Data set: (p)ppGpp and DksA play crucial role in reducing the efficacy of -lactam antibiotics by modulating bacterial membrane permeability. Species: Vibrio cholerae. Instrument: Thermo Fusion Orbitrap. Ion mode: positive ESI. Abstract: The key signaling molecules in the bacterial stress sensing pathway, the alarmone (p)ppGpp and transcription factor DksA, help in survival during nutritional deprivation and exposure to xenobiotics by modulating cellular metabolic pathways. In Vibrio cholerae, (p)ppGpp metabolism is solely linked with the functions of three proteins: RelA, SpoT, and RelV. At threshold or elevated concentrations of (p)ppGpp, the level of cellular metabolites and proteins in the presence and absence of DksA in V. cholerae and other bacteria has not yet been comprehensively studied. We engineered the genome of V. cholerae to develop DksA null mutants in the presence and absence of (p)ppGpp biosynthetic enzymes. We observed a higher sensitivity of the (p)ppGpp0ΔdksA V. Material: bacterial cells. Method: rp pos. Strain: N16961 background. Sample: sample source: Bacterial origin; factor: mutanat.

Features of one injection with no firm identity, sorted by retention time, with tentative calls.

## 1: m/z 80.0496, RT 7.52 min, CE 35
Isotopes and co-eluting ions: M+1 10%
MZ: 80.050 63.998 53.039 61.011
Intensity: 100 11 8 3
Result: Ion formula probably C5H6N+.

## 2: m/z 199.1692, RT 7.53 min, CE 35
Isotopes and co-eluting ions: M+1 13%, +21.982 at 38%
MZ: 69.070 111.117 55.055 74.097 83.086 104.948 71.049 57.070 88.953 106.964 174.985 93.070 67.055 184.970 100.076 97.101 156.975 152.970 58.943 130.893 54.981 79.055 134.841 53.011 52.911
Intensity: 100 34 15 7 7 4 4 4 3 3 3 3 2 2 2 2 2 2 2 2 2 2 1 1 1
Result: Likely formula C12H22O2 ([M+H]+, ion C12H23O2+).
Fragment ions: m/z 55.055 C4H7+; m/z 57.070 C4H9+; m/z 69.070 C5H9+; m/z 71.049 C4H7O+; m/z 83.086 C6H11+; m/z 111.117 C8H15+ loss of C4H8O2

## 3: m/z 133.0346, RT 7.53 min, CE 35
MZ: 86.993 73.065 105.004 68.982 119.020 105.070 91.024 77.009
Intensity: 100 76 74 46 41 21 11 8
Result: Likely magnesium adduct ion: MgC3H9O4+. The spectrum may be mixed.

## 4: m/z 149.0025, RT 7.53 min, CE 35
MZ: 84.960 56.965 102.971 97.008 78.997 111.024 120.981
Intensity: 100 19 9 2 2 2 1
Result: Likely calcium adduct ion: CaC5H5N2O+. The spectrum may be mixed.

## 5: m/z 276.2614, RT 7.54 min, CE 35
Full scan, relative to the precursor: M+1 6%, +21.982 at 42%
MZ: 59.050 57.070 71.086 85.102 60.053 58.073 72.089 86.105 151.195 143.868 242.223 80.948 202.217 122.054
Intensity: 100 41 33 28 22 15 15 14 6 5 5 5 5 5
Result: Likely formula C16H34O3 ([M+H]+, ion C16H35O3+). What was isolated is the M+1 isotope of that ion.

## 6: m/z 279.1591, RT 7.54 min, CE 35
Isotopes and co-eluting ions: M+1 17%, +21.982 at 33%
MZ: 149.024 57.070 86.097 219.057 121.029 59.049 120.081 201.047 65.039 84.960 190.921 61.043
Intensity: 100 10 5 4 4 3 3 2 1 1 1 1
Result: [M+H]+ of C16H22O4; probably Dibutyl phthalate, CCCCOC(=O)c1ccccc1C(=O)OCCCC or a near isomer. Likely class: Benzene and substituted derivatives.
Possible structures for C16H22O4 [M+H]+ (probability): Dibutyl phthalate, CCCCOC(=O)c1ccccc1C(=O)OCCCC, p=82%; Diisobutyl phthalate, CC(C)COC(=O)c1ccccc1C(=O)OCC(C)C, p=6%; other, p=12%
Fragment ions: m/z 57.070 C4H9+; m/z 149.024 C8H5O3+

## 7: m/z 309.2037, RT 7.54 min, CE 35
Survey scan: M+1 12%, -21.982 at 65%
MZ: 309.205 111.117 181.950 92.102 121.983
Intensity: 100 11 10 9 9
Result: Ion formula C16H30NaO4+; adduct and structure open. This ion alone may not settle the call.

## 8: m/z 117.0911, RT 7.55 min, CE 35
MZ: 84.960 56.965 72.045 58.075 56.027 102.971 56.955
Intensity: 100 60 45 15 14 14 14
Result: Likely formula C6H12O2 ([M+H]+, ion C6H13O2+). Much of the strong signal is not assigned to this ion. The spectrum may be mixed.

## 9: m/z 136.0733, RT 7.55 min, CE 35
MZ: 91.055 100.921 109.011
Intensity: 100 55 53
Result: Ion formula C6H11NNaO+; adduct and structure open. This ion alone may not settle the call. The spectrum may be mixed.

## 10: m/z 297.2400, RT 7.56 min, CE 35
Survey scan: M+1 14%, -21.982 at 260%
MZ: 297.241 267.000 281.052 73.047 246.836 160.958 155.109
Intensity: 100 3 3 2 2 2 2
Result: Likely siloxane background ion. This scan alone may not settle the call.

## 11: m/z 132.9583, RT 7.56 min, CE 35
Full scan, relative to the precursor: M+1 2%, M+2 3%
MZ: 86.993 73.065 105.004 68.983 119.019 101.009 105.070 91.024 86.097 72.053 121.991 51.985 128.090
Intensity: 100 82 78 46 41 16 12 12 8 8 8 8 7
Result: Unassigned.

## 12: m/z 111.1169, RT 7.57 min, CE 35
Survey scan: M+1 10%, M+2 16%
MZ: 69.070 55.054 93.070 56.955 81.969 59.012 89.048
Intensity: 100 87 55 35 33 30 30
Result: Ion formula C8H15+; adduct and structure open. This scan alone may not settle the call.
Fragment ions: m/z 55.054 C4H7+ loss of C4H8; m/z 69.070 C5H9+ loss of C3H6

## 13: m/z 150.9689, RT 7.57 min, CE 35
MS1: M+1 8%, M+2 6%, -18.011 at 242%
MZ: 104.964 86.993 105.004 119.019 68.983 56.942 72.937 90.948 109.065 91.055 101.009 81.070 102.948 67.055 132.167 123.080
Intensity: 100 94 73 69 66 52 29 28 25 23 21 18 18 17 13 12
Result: Likely iron adduct ion: FeC2H7O4+.

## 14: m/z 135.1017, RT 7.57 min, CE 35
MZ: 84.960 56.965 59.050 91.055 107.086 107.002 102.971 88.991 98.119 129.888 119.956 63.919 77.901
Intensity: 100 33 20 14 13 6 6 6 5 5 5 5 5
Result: Ion formula probably C6H15O3+. Much of the strong signal is not assigned to this ion. The spectrum may be mixed.

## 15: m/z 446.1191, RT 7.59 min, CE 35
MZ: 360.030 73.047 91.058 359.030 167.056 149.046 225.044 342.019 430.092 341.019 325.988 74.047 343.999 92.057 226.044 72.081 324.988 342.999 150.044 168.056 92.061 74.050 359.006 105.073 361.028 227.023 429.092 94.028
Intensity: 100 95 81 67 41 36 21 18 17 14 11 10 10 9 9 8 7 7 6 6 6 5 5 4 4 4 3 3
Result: Likely siloxane background ion.

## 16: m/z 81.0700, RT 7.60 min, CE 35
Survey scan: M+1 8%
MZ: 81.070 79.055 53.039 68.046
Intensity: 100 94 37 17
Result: Ion formula C6H9+; adduct and structure open. May be an in-source fragment.

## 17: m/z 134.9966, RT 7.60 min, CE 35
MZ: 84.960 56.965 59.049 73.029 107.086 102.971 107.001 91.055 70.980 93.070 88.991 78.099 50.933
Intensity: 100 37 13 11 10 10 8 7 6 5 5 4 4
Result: Likely calcium adduct ion: CaC2H7O4+. The spectrum may be mixed.

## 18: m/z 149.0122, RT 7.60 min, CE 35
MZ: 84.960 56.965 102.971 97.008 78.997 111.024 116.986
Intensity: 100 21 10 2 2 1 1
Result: Likely calcium adduct ion: CaC3H9O4+. The spectrum may be mixed.

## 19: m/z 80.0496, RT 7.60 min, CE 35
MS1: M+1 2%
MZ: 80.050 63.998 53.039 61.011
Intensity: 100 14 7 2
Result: Ion formula probably C5H6N+.
